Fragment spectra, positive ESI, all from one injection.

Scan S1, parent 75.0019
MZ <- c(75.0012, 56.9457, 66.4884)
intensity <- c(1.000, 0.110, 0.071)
Reads as inorganic or metal-containing ion. This scan alone may not settle the call. Elutes at 20.3 min.

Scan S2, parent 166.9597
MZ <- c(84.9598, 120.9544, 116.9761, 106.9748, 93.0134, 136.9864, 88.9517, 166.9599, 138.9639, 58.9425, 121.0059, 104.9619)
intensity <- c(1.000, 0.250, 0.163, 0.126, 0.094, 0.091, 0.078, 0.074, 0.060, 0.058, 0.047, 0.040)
Reads as inorganic or metal-containing ion. Elutes at 20.5 min.

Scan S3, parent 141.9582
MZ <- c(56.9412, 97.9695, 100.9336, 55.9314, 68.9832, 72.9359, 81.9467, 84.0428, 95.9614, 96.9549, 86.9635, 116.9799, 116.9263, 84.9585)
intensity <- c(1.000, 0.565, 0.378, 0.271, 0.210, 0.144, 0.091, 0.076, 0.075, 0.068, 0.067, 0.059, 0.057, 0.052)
Reads as inorganic or metal-containing ion. Elutes at 20.5 min.

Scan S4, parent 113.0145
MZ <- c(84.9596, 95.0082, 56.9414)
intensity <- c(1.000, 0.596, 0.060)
Reads as inorganic or metal-containing ion. Elutes at 20.5 min.

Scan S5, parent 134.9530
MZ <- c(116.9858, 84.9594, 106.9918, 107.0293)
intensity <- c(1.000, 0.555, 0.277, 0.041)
Reads as inorganic or metal-containing ion. Elutes at 20.6 min.

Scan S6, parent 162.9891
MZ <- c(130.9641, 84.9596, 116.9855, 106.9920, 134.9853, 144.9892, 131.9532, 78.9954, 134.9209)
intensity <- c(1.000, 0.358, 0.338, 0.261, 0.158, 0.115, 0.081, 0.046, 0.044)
Reads as inorganic or metal-containing ion. Elutes at 20.7 min.

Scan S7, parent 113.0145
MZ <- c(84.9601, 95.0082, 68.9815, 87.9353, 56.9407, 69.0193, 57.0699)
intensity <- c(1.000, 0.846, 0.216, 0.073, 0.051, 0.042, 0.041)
Reads as inorganic or metal-containing ion. Elutes at 21.1 min.

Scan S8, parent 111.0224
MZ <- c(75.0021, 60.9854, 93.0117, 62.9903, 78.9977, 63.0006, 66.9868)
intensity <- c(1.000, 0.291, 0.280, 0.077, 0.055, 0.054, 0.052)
Tentative composition CH7N2O2S+. Another ion of the same compound would help confirm this. Elutes at 21.4 min.

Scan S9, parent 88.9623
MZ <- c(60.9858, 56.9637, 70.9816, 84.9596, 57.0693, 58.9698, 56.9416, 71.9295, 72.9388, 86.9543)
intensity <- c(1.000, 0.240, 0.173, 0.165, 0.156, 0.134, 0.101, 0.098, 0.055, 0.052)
Reads as inorganic or metal-containing ion. Elutes at 21.6 min.

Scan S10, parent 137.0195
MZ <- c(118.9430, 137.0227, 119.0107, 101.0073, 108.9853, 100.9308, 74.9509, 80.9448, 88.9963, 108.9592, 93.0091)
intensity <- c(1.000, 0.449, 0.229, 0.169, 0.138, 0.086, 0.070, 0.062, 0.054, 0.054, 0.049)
Reads as inorganic or metal-containing ion. Elutes at 22.1 min.

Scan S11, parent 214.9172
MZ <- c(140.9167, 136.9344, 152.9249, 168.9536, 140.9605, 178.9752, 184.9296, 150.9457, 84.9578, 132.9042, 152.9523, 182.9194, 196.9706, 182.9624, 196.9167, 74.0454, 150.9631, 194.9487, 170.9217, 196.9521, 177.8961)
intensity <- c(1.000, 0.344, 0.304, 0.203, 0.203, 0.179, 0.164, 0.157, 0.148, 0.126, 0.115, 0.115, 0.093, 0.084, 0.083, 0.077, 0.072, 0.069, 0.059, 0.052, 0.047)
Reads as inorganic or metal-containing ion. This scan alone may not settle the call. Elutes at 22.1 min.

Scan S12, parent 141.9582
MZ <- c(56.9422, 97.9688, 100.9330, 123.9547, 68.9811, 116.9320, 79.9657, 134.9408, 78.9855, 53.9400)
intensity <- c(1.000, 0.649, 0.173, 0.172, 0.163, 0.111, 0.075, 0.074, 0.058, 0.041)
Reads as inorganic or metal-containing ion. Elutes at 22.1 min.

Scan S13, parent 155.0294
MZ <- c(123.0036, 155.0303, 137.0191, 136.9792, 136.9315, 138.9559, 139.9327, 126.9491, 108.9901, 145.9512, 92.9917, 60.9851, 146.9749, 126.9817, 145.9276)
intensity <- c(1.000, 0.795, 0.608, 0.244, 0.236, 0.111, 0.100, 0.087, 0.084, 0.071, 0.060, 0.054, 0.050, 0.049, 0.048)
Precursor loses H2O to 137.0191, CH4O to 123.0036. Formula: undetermined. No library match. Elutes at 22.2 min.

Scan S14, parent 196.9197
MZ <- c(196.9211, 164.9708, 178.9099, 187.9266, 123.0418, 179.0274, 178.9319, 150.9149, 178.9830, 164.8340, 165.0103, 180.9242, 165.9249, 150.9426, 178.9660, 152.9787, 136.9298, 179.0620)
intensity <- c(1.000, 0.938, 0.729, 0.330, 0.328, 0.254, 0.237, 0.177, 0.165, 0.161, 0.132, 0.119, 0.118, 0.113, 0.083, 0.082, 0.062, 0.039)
Precursor loses H2O to 178.9099, CH2O2 to 150.9149. Formula: undetermined. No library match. Elutes at 22.3 min.

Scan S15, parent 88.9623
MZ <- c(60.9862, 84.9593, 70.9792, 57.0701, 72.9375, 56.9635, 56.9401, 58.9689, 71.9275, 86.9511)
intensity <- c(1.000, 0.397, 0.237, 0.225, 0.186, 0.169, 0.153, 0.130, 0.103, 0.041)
Reads as inorganic or metal-containing ion. Elutes at 22.4 min.

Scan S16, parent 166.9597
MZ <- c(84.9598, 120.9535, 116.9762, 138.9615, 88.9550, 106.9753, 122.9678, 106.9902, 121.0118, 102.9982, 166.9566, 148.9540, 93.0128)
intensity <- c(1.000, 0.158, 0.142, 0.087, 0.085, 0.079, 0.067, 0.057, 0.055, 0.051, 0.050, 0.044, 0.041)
Reads as inorganic or metal-containing ion. Elutes at 22.6 min.

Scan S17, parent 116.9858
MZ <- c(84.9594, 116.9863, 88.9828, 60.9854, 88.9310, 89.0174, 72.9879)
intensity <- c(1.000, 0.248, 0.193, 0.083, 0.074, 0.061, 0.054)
Reads as inorganic or metal-containing ion. Elutes at 22.7 min.

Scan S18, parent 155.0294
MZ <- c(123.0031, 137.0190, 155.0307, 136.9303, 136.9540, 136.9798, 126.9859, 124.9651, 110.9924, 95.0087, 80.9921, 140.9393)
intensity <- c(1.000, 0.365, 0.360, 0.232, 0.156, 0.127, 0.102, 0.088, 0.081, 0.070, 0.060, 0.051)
Precursor loses H2O to 137.0190, CH4O to 123.0031. Formula: undetermined. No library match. Elutes at 22.7 min.

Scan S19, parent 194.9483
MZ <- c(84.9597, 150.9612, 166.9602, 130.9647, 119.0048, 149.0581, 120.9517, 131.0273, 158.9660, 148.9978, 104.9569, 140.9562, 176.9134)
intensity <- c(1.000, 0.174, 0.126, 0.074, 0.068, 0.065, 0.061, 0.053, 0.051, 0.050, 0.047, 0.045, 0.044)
Reads as inorganic or metal-containing ion. Elutes at 22.8 min.

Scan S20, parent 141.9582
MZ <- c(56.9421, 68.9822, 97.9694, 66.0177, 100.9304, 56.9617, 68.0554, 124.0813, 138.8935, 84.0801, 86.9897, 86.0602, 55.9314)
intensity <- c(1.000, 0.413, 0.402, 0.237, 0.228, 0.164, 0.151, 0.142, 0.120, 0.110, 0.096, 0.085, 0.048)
Reads as inorganic or metal-containing ion. Elutes at 23.2 min.

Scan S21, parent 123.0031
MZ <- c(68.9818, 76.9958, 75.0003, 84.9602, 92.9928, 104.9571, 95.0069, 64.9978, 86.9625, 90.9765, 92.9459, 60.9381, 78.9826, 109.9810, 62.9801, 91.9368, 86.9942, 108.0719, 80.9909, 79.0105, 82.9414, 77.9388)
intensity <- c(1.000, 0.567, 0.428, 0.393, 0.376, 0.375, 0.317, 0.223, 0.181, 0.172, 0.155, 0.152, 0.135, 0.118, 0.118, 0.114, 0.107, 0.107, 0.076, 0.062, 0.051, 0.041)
Precursor loses CO to 95.0069, CH2O to 92.9928, CH4O to 90.9765, CH4S to 75.0003. Formula: undetermined. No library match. Elutes at 23.2 min.

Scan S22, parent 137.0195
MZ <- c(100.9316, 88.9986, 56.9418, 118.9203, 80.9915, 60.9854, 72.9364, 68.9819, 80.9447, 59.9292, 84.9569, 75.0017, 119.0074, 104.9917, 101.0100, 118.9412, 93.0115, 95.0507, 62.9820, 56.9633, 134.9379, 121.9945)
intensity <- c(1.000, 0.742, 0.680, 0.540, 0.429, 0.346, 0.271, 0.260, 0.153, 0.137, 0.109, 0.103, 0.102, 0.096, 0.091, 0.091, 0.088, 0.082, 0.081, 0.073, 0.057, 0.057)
Reads as inorganic or metal-containing ion. Elutes at 23.5 min.

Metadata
Instrument: 6545 Q-TOF LC/MS
Run type: blank
Data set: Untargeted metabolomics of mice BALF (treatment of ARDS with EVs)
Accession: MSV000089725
